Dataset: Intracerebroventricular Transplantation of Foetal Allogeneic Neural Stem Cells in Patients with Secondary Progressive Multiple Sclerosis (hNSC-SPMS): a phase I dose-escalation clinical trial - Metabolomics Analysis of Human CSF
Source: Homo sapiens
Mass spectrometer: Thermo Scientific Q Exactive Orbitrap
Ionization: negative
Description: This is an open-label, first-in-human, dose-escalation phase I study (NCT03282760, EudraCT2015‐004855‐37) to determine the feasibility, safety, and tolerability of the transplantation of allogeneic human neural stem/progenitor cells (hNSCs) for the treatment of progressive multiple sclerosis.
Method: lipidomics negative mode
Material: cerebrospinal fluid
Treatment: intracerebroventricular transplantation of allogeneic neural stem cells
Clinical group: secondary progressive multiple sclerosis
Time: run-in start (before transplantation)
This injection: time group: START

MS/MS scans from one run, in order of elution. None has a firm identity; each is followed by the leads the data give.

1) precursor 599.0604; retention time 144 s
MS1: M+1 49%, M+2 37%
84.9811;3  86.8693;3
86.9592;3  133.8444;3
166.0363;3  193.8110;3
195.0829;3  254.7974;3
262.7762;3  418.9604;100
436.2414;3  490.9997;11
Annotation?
Reads as inorganic or metal-containing ion. Estimated probability 0.65.

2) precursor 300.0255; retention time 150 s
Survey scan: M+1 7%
121.0959;7  199.2053;8
267.9631;11  283.9958;100(C15H7ClNOS- loss of CH4)
300.0270;24(precursor)
What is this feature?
Tentative composition C16H11ClNOS-. This scan alone may not settle the call. Estimated probability 0.88.
Possible structures for C16H12ClNOS [M-H]- (probability): CC1=C(C(=O)c2ccccc2)Sc2cc(Cl)ccc2N1, p=0.07 | (7-chloro-1H-indol-3-yl)-(2-methylsulfanylphenyl)methanone, CSc1ccccc1C(=O)c1c[nH]c2c(Cl)cccc12, p=0.04 | (4-chloro-1H-indol-3-yl)-(2-methylsulfanylphenyl)methanone, CSc1ccccc1C(=O)c1c[nH]c2cccc(Cl)c12, p=0.03 | not listed, p=0.86

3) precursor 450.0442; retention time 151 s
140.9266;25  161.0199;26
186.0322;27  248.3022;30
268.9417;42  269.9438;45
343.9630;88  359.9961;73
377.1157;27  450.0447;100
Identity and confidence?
Reads as inorganic or metal-containing ion. Estimated probability 0.80.

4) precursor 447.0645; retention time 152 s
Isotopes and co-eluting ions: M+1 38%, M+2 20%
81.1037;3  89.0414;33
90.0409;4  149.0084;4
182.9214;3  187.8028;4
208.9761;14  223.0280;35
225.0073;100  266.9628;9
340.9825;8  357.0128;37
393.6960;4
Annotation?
Candidate ion formulas, none certain: C21H14F3N2O4S-, score 0.44. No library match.

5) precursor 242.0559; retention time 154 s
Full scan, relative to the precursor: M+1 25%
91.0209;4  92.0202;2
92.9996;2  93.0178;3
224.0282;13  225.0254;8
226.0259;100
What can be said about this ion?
Candidate ion formulas, none certain: C12H8N3O3-, score 0.08. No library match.

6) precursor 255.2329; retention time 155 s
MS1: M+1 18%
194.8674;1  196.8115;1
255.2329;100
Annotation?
Tentative composition C16H31O2-. This scan alone may not settle the call.

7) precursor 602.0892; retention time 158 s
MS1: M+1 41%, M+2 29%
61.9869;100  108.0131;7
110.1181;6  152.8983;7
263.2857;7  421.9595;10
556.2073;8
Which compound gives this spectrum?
Reads as inorganic or metal-containing ion. Estimated probability 0.65.

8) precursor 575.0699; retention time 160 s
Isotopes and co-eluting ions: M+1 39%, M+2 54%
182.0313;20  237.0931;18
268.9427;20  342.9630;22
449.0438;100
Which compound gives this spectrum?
Candidate ion formulas, none certain: C17H25N2O16P2-, score 0.22. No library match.

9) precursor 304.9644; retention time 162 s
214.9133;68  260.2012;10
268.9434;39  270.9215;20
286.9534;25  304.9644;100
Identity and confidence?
Reads as inorganic or metal-containing ion. Estimated probability 0.80.

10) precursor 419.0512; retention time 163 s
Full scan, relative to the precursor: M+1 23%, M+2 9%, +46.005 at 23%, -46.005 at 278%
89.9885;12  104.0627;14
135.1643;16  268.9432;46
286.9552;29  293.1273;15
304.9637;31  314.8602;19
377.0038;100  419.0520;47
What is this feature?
Reads as inorganic or metal-containing ion. Estimated probability 0.80.

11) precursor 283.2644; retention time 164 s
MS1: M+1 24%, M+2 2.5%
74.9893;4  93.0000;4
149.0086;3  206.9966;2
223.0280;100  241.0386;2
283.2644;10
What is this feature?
Tentative composition C18H35O2-. Some main peaks are unassigned, so the spectrum may be mixed.

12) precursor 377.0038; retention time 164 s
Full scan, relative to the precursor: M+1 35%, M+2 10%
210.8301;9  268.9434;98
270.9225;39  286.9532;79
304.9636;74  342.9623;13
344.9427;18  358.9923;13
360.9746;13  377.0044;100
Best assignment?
Reads as inorganic or metal-containing ion. Estimated probability 0.80.

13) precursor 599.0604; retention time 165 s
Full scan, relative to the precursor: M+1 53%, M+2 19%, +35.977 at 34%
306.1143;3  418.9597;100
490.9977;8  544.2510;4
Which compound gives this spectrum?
Reads as inorganic or metal-containing ion. Estimated probability 0.65.

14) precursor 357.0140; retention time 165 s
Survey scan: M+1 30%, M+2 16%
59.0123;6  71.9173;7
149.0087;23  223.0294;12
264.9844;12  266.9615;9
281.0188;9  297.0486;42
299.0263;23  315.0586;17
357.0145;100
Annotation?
No confident formula. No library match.

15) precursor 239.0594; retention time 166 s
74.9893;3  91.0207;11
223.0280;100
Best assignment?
Candidate ion formulas, none certain: C11H12ClN2O2-, score 0.82. If right, neutral C11H13ClN2O2, [M-H]-. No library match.

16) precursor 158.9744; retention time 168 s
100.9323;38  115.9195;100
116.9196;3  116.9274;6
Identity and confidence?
Reads as inorganic or metal-containing ion. Estimated probability 0.80.
